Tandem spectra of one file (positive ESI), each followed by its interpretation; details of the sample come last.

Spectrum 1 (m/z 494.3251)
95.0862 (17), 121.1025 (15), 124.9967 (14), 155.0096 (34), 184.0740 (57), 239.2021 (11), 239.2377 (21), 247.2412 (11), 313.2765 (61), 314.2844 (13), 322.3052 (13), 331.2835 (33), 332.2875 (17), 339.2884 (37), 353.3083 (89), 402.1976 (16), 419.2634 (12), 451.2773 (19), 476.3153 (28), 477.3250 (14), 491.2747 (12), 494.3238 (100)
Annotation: Best ion formula, uncertain: C24H49NO7P+. It comes off at 8.2 min.

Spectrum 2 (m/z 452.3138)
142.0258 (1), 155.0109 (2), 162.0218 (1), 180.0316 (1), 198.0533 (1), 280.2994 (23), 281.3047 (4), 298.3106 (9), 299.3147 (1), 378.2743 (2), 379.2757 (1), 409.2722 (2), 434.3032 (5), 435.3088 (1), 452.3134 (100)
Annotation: Ion formula C22H47NO6P+; adduct and structure open. It comes off at 8.2 min.

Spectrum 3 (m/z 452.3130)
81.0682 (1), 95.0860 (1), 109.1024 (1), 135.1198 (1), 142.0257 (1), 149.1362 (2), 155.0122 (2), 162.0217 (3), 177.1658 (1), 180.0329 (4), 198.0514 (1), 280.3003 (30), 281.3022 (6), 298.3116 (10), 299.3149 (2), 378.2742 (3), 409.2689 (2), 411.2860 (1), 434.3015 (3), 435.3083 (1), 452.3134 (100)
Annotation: Tentatively the lipid LPE O-17:1 (C22H46NO6P, [M+H]+). This scan alone may not settle the call. Estimated probability 0.52. It comes off at 8.2 min.
Peak assignments: 452.3134 C22H47NO6P+ precursor; 298.3116 C19H40NO+ (loss of C3H7O5P); 280.3003 C19H38N+ (loss of C3H9O6P)

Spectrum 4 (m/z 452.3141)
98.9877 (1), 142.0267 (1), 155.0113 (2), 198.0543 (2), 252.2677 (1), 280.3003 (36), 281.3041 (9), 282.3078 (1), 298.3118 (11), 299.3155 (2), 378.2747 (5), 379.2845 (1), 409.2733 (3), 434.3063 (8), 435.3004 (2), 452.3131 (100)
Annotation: Tentatively the lipid LPE O-17:1 (C22H46NO6P, [M+H]+). Estimated probability 0.62. It comes off at 8.2 min.
Peak assignments: 452.3131 C22H47NO6P+ precursor; 409.2733 C20H42O6P+ (loss of C2H5N); 298.3118 C19H40NO+ (loss of C3H7O5P); 280.3003 C19H38N+ (loss of C3H9O6P); 155.0113 C3H8O5P+

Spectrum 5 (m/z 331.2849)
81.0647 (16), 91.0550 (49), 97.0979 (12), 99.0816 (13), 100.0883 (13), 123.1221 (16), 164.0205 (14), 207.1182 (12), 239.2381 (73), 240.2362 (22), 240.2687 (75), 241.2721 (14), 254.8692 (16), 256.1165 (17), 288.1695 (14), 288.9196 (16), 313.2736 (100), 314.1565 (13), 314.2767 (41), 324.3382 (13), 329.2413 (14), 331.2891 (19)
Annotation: C19H39O4+; most likely C19H38O4 as [M+H]+. No structure assigned. It comes off at 8.2 min.

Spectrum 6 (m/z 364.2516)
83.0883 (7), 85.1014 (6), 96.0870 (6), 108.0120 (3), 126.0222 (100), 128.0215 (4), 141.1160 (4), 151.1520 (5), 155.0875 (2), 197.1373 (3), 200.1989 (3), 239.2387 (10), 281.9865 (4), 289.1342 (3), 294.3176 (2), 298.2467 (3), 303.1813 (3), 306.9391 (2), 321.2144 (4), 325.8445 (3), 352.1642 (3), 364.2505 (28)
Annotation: [M+H]+ of C18H37NO4S; a weak lead is Tau-C16:0, CCCCCCCCCCCCCCCC(=O)NCCS(=O)(=O)O or something close to it. This scan alone may not settle the call. Estimated probability 0.69. It comes off at 8.1 min.
Peak assignments: 364.2505 C18H38NO4S+ precursor; 239.2387 C16H31O+ (loss of C2H7NO3S); 126.0222 C2H8NO3S+; 85.1014 C6H13+
Possible structures for C18H37NO4S [M+H]+ (probability): Tau-C16:0, CCCCCCCCCCCCCCCC(=O)NCCS(=O)(=O)O, p=38%; other, p=62%

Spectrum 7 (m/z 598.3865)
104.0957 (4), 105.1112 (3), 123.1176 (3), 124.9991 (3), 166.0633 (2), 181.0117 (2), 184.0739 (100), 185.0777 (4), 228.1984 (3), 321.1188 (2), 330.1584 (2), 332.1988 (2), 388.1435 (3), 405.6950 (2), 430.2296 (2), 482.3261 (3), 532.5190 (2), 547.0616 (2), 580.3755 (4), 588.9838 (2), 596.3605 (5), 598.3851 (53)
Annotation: Probably LPC 24:5, C32H56NO7P, as [M+H]+. Estimated probability 0.74. It comes off at 8.2 min.
Peak assignments: 598.3851 C32H57NO7P+ precursor; 184.0739 C5H15NO4P+

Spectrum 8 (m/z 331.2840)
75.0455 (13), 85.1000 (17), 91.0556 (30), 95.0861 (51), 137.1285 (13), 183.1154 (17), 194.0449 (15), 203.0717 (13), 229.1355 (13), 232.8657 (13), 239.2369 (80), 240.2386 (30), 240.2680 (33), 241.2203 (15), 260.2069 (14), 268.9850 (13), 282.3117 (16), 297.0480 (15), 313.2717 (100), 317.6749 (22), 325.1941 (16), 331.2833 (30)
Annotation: Best ion formula, uncertain: C19H39O4+. It comes off at 8.2 min.

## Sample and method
Source: Mus musculus
MS platform: maXis
Preparation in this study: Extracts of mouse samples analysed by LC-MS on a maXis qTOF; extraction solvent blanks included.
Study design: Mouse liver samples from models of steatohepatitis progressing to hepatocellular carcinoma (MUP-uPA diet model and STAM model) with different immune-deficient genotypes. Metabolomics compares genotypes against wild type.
Model: MUP-uPA
Genotype: wild type
Dataset: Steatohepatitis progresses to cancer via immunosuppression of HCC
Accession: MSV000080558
